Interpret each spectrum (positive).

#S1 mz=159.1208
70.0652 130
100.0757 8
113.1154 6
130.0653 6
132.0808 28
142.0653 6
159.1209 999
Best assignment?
C8H16NO2+; most likely C8H15NO2 as [M+H]+. No structure assigned. What was isolated is the M+1 isotope of that ion. Estimated probability 0.72. Energy setting: 30.

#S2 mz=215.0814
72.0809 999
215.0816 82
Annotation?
Tentative composition C12H11N2O2+. Energy setting: 30.

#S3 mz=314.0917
61.0108 47 C2H5S+
75.0264 27
85.0284 35
95.0603 41 C5H7N2+
97.0284 659 C5H5O2+
112.0869 21
120.0446 20
136.0618 999 C5H6N5+ (loss of C6H10O4S)
143.0160 39
152.0567 164 C5H6N5O+ (loss of C6H10O3S)
153.0547 22
164.0566 103 C6H6N5O+ (loss of C5H10O3S)
178.0723 51 C7H8N5O+ (loss of C4H8O3S)
179.0375 33
182.1287 142 C9H16N3O+ (loss of C2N2O3S)
217.1048 25
226.8490 55
269.2666 38
296.0806 69 C11H14N5O3S+ (loss of H2O)
297.0619 55
314.0906 814 precursor
What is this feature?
[M+H]+ of C11H15N5O4S; best candidate, uncertain: 5'-Deoxy-5'-(methylsulfinyl)adenosine, C[S+]([O-])CC1OC(n2cnc3c(N)ncnc32)C(O)C1O. Likely class: 5'-deoxyribonucleosides. Estimated probability 0.69. Energy setting: 30.
Chance of each structure for C11H15N5O4S [M+H]+: 5'-Deoxy-5'-(methylsulfinyl)adenosine, C[S+]([O-])CC1OC(n2cnc3c(N)ncnc32)C(O)C1O, p=0.69; not listed, p=0.31

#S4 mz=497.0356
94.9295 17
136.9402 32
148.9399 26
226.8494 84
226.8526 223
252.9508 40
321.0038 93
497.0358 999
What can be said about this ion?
Likely inorganic or metal-containing ion. Estimated probability 0.65. Energy setting: 30.

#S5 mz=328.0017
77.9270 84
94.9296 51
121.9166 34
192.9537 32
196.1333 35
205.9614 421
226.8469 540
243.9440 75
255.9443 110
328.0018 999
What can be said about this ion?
Likely inorganic or metal-containing ion. Estimated probability 0.65. Energy setting: 30.

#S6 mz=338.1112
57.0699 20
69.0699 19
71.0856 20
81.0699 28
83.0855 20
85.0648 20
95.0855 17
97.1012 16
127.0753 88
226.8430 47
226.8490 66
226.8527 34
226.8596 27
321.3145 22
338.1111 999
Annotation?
By mass alone: 127.0753 C7H11O2+, 97.1012 C7H13+, 95.0855 C7H11+, 85.0648 C5H9O+, 83.0855 C6H11+, 81.0699 C6H9+, 71.0856 C5H11+, 69.0699 C5H9+, 57.0699 C4H9+. Energy setting: 30.

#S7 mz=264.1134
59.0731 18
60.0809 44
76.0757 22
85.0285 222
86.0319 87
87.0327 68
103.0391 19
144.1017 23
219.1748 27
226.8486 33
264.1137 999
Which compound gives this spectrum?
By mass alone: 60.0809 C3H10N+. Energy setting: 30.

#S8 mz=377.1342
215.0815 999 C12H11N2O2+ (loss of C6H10O5)
226.8429 39
243.0877 67
Which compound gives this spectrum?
C18H21N2O7+; most likely C18H20N2O7 as [M+H]+. No structure assigned. Estimated probability 0.77. Energy setting: 30.

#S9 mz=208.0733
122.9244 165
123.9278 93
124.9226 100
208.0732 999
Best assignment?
Ion formula C9H15KNO2+; adduct and structure open. This ion alone may not settle the call. Energy setting: 30.

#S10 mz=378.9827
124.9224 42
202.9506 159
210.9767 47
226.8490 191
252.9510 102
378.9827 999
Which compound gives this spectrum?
Likely inorganic or metal-containing ion. Estimated probability 0.65. Energy setting: 30.

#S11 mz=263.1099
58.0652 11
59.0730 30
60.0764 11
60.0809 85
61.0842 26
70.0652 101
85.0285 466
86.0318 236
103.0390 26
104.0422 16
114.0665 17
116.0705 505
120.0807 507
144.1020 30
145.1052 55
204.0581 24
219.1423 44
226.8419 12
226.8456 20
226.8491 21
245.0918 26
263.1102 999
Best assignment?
By mass alone: 144.1020 C7H14NO2+, 116.0705 C5H10NO2+, 85.0285 C4H5O2+, 70.0652 C4H8N+, 60.0809 C3H10N+. Often a marker: 85.0285 (the acylcarnitine marker), 70.0652 (proline immonium); isomers are possible. Energy setting: 30.

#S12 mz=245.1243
60.0446 61 C2H6NO+ (loss of C7H11N3O3)
70.0652 999 C4H8N+ (loss of C5H9N3O4)
71.0492 154 C4H7O+ (loss of C5H10N4O3)
71.0605 352 C3H7N2+ (loss of C6H10N2O4)
72.0809 137 C4H10N+ (loss of C5H7N3O4)
84.0808 124 C5H10N+ (loss of C4H7N3O4)
88.0759 52 C4H10NO+ (loss of C5H7N3O3)
88.0870 130 C3H10N3+ (loss of C6H7NO4)
100.0759 77 C5H10NO+ (loss of C4H7N3O3)
102.0914 67 C5H12NO+ (loss of C4H5N3O3)
112.0759 195 C6H10NO+ (loss of C3H7N3O3)
112.0869 162 C5H10N3+ (loss of C4H7NO4)
114.0914 190 C6H12NO+ (loss of C3H5N3O3)
115.0866 466 C5H11N2O+ (loss of C4H6N2O3)
116.0706 499 C5H10NO2+ (loss of C4H7N3O2)
133.0974 51 C5H13N2O2+ (loss of C4H4N2O2)
140.0710 79 C7H10NO2+ (loss of C2H7N3O2)
142.0863 63 C7H12NO2+ (loss of C2H5N3O2)
157.0972 233 C7H13N2O2+ (loss of C2H4N2O2)
158.0812 896 C7H12NO3+ (loss of C2H5N3O)
158.1289 137 C7H16N3O+ (loss of C2HNO3)
172.1086 87 C7H14N3O2+ (loss of C2H3NO2)
175.1078 159 C7H15N2O3+ (loss of C2H2N2O)
186.0767 92 C8H12NO4+ (loss of CH5N3)
200.1038 74 C8H14N3O3+ (loss of CH3NO)
203.1504 328
214.1188 100
226.8519 152
227.0815 57
228.1347 50
245.1255 946 precursor
Which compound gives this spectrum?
C9H17N4O4+; most likely C9H16N4O4 as [M+H]+. No structure assigned. Likely class: Carboxylic acids and derivatives. Estimated probability 0.83. Energy setting: 30.

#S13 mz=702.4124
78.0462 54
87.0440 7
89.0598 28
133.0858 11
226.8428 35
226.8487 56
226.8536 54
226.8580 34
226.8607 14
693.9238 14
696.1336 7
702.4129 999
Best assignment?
By mass alone: 133.0858 C6H13O3+, 89.0598 C4H9O2+, 87.0440 C4H7O2+. Often a marker: 133.0858 (polyethylene glycol unit), 89.0598 (polyethylene glycol unit); isomers are possible. Energy setting: 30.

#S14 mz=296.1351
164.0931 999 C7H10N5+ (loss of C5H8O4)
226.8488 33
296.1353 338 precursor
What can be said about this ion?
[M+H]+ of C12H17N5O4; a weak lead is n6-ethyladenosine, CCNc1ncnc2c1ncn2C1OC(CO)C(O)C1O or something close to it. Estimated probability 0.58. Energy setting: 30.
Chance of each structure for C12H17N5O4 [M+H]+: N6,N6-Dimethyladenosine, CN(C)c1ncnc2c1ncn2C1OC(CO)C(O)C1O, p=0.30; n6-ethyladenosine, CCNc1ncnc2c1ncn2C1OC(CO)C(O)C1O, p=0.05; not listed, p=0.65

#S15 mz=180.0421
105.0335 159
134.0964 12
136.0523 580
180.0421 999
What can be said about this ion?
Neutral losses: CO2 to 136.0523. Tentative formulas, best first: C5H11NO4P+ 0.20. Energy setting: 30.

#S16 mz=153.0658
82.0651 11 C5H8N+ (loss of C2HNO2)
95.0604 14 C5H7N2+ (loss of C2H2O2)
107.0605 11 C6H7N2+ (loss of CH2O2)
108.0443 16 C6H6NO+ (loss of CH3NO)
109.0759 10 C6H9N2+ (loss of CO2)
110.0600 49 C6H8NO+ (loss of HNCO)
111.0553 10 C5H7N2O+ (loss of C2H2O)
125.0708 11 C6H9N2O+ (loss of CO)
125.0823 12
126.0550 15 C6H8NO2+ (loss of HCN)
135.0554 16 C7H7N2O+ (loss of H2O)
136.0394 11 C7H6NO2+ (loss of NH3)
136.0500 10
153.0659 999 precursor
Best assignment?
[M+H]+ of C7H8N2O2, probably N1-Methyl-2-pyridone-5-carboxamide, Cn1cc(C(N)=O)ccc1=O. Likely class: Pyridines and derivatives. Estimated probability 0.83. Energy setting: 30.
Chance of each structure for C7H8N2O2 [M+H]+: N1-Methyl-2-pyridone-5-carboxamide, Cn1cc(C(N)=O)ccc1=O, p=0.83; not listed, p=0.17
